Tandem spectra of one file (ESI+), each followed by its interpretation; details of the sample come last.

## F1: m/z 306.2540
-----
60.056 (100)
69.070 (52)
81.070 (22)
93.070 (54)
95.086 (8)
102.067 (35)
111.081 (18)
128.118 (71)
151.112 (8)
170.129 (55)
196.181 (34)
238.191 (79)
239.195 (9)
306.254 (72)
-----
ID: Small ions: 170.129 C8H16N3O+, 151.112 C10H15O+, 128.118 C6H14N3+, 111.081 C7H11O+, 95.086 C7H11+, 93.070 C7H9+, 81.070 C6H9+, 69.070 C5H9+. No confident formula. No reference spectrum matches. tR 317 s.

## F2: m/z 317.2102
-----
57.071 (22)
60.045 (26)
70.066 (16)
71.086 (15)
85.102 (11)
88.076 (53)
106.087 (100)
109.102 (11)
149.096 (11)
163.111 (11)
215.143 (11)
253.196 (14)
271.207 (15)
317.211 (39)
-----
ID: Small ions: 109.102 C8H13+, 106.087 C4H12NO2+, 88.076 C4H10NO+, 85.102 C6H13+, 71.086 C5H11+, 70.066 C4H8N+, 60.045 C2H6NO+, 57.071 C4H9+. No confident formula. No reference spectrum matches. tR 317 s.

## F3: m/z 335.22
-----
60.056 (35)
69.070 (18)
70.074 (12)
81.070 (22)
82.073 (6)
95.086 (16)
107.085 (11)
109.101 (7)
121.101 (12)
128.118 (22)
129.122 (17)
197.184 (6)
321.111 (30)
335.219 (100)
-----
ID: Small ions: 128.118 C6H14N3+, 109.101 C8H13+, 107.085 C8H11+, 95.086 C7H11+, 81.070 C6H9+, 69.070 C5H9+. No confident formula. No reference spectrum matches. tR 319 s.

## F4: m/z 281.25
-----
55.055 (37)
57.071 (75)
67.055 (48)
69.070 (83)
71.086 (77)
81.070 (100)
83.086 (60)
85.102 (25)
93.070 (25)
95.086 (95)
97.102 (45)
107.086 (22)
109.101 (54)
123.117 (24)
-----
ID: Small ions: 85.102 C6H13+, 81.070 C6H9+, 71.086 C5H11+, 69.070 C5H9+, 67.055 C5H7+, 57.071 C4H9+, 55.055 C4H7+. No confident formula. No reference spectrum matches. tR 322 s.

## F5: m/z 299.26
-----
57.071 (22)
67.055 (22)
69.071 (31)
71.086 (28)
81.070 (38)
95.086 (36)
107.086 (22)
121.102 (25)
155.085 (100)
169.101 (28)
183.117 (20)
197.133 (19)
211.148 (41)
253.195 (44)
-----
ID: Small ions: 95.086 C7H11+, 81.070 C6H9+, 71.086 C5H11+, 69.071 C5H9+, 67.055 C5H7+, 57.071 C4H9+. No confident formula. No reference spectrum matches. tR 322 s.

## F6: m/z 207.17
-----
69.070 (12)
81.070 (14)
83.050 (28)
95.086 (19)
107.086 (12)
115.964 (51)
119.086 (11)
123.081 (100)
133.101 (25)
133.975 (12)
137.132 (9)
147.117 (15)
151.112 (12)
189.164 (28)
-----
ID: No confident formula. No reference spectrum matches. tR 322 s.

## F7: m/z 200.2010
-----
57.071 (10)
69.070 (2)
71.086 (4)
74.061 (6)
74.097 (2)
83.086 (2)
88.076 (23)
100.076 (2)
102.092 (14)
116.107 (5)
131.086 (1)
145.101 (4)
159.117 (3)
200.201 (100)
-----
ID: Small ions: 116.107 C6H14NO+, 102.092 C5H12NO+, 100.076 C5H10NO+, 88.076 C4H10NO+, 83.086 C6H11+, 74.097 C4H12N+, 74.061 C3H8NO+, 71.086 C5H11+, 69.070 C5H9+, 57.071 C4H9+. No confident formula. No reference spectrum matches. tR 323 s.

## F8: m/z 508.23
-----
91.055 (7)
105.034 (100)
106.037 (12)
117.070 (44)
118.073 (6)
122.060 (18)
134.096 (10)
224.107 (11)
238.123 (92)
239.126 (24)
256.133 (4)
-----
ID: Likely Asperphenamate, O=C(NC(COC(=O)C(Cc1ccccc1)NC(=O)c1ccccc1)Cc1ccccc1)c1ccccc1 (C32H30N2O4, [M+H]+). Likely class: Carboxylic acids and derivatives. What was isolated is the M+1 isotope of that ion. tR 324 s.

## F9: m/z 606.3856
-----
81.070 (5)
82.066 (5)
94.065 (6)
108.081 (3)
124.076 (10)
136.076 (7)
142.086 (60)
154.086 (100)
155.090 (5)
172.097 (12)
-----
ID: Small ions: 142.086 C7H12NO2+, 136.076 C8H10NO+, 124.076 C7H10NO+, 94.065 C6H8N+, 82.066 C5H8N+. No confident formula. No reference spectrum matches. tR 324 s.

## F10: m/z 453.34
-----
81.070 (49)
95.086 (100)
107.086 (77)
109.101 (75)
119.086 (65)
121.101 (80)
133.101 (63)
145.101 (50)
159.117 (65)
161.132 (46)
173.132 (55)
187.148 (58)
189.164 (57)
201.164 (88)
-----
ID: Small ions: 173.132 C13H17+, 161.132 C12H17+, 159.117 C12H15+, 145.101 C11H13+, 119.086 C9H11+, 109.101 C8H13+, 107.086 C8H11+, 95.086 C7H11+, 81.070 C6H9+. No confident formula. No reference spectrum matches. tR 324 s.

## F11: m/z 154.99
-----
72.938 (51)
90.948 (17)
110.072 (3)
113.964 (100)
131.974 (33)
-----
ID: Likely inorganic or metal-containing ion. tR 325 s.

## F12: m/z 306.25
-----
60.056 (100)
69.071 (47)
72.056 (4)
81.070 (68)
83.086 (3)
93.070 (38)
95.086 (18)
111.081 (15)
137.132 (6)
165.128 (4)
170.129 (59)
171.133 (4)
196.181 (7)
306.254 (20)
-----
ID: Small ions: 170.129 C8H16N3O+, 137.132 C10H17+, 111.081 C7H11O+, 95.086 C7H11+, 93.070 C7H9+, 81.070 C6H9+, 69.071 C5H9+. No confident formula. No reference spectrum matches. tR 325 s.

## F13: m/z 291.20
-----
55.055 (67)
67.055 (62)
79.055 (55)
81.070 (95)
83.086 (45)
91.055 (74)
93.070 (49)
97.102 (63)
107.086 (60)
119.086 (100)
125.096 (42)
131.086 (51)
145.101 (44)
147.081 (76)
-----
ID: Small ions: 97.102 C7H13+, 91.055 C7H7+, 83.086 C6H11+, 81.070 C6H9+, 79.055 C6H7+, 67.055 C5H7+. No confident formula. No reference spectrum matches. tR 326 s.

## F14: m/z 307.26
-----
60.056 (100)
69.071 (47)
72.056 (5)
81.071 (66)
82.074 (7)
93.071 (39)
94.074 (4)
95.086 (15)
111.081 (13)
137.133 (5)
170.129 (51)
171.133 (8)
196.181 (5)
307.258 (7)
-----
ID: Small ions: 95.086 C7H11+, 93.071 C7H9+, 81.071 C6H9+, 69.071 C5H9+. No confident formula. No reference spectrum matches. tR 326 s.

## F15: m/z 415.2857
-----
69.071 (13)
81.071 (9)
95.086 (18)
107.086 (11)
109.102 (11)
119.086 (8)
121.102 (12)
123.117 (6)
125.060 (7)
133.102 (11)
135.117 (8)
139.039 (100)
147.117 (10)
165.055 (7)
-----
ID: Small ions: 139.039 C7H7O3+, 125.060 C7H9O2+, 119.086 C9H11+, 109.102 C8H13+, 107.086 C8H11+, 95.086 C7H11+, 81.071 C6H9+. No confident formula. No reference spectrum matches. tR 327 s.

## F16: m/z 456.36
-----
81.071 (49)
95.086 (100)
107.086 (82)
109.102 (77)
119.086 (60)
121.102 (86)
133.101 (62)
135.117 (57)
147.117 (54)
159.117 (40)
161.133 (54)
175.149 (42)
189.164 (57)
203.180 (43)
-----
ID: Small ions: 161.133 C12H17+, 159.117 C12H15+, 119.086 C9H11+, 109.102 C8H13+, 107.086 C8H11+, 95.086 C7H11+, 81.071 C6H9+. No confident formula. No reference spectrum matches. tR 328 s.

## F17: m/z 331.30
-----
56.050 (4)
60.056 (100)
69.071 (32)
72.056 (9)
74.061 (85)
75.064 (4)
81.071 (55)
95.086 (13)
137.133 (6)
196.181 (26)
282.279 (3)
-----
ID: Small ions: 137.133 C10H17+, 95.086 C7H11+, 81.071 C6H9+, 74.061 C3H8NO+, 69.071 C5H9+. No confident formula. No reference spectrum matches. tR 329 s.

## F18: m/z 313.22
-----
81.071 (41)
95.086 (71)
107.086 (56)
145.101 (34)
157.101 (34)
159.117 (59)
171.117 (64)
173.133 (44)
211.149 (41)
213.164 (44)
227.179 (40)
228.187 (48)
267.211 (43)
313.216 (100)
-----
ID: Small ions: 107.086 C8H11+, 95.086 C7H11+, 81.071 C6H9+. No confident formula. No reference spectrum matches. tR 329 s.

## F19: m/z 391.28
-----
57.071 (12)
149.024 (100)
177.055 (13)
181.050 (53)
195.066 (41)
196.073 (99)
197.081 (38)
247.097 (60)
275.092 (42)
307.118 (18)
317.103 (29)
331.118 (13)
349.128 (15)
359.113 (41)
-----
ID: No confident formula. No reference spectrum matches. tR 330 s.

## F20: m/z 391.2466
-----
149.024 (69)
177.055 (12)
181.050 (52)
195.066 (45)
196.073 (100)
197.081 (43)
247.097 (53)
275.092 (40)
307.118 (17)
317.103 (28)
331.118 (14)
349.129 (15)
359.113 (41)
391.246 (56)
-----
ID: No confident formula. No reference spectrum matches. tR 330 s.

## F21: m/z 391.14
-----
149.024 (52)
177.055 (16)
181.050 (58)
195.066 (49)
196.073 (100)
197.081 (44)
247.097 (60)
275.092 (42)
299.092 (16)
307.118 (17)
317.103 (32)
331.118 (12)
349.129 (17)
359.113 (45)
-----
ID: Likely calcium adduct ion: CaC14H27N2O8+. tR 330 s.

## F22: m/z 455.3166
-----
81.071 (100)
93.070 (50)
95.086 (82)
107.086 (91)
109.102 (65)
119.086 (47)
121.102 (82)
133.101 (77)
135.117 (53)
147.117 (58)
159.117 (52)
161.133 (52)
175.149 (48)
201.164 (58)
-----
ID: Small ions: 161.133 C12H17+, 159.117 C12H15+, 119.086 C9H11+, 109.102 C8H13+, 107.086 C8H11+, 95.086 C7H11+, 93.070 C7H9+, 81.071 C6H9+. No confident formula. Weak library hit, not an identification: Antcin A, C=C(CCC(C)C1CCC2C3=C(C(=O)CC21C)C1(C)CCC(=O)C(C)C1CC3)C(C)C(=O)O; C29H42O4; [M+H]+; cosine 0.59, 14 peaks. tR 330 s.

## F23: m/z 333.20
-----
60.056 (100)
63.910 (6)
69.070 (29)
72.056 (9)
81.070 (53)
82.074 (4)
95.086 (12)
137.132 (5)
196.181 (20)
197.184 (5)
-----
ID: Small ions: 137.132 C10H17+, 95.086 C7H11+, 81.070 C6H9+, 69.070 C5H9+. No confident formula. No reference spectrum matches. tR 331 s.

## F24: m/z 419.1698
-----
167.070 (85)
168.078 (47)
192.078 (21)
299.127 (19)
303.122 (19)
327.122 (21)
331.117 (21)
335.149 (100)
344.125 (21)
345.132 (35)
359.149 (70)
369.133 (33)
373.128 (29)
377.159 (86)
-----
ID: No confident formula. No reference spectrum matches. tR 332 s.

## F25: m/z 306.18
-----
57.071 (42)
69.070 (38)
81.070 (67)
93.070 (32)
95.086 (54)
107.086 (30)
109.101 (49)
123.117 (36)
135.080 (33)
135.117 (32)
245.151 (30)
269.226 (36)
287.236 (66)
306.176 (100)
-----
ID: Small ions: 109.101 C8H13+, 107.086 C8H11+, 95.086 C7H11+, 93.070 C7H9+, 81.070 C6H9+, 69.070 C5H9+, 57.071 C4H9+. No confident formula. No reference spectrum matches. tR 334 s.

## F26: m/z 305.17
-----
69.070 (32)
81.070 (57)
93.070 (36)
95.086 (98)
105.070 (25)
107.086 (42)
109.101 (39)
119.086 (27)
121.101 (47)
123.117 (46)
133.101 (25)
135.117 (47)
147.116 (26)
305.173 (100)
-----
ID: Small ions: 119.086 C9H11+, 109.101 C8H13+, 107.086 C8H11+, 105.070 C8H9+, 95.086 C7H11+, 93.070 C7H9+, 81.070 C6H9+, 69.070 C5H9+. No confident formula. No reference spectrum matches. tR 337 s.

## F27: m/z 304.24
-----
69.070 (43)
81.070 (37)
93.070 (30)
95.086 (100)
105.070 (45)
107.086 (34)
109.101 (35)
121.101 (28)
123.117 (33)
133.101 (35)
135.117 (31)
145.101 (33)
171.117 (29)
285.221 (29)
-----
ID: Small ions: 171.117 C13H15+, 145.101 C11H13+, 109.101 C8H13+, 107.086 C8H11+, 105.070 C8H9+, 95.086 C7H11+, 93.070 C7H9+, 81.070 C6H9+, 69.070 C5H9+. No confident formula. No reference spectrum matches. tR 338 s.

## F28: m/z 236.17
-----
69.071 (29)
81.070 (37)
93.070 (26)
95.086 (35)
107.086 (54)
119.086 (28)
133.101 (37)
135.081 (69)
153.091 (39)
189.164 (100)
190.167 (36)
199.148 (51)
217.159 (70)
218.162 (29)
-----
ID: No confident formula. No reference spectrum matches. tR 339 s.

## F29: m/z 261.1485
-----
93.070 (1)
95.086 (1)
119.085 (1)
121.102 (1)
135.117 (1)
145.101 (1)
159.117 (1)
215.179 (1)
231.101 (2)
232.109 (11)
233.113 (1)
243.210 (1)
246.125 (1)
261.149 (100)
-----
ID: Small ions: 159.117 C12H15+, 145.101 C11H13+, 119.085 C9H11+, 95.086 C7H11+, 93.070 C7H9+. No confident formula. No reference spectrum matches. tR 340 s.

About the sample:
Organism: Euphorbiaceae
Acquired on: Q-Exactive Plus
Preparation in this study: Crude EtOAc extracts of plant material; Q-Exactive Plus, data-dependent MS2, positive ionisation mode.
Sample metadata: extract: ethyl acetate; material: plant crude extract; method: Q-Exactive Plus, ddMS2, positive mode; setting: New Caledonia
Data set: New Caledonian Euphorbiaceae part1
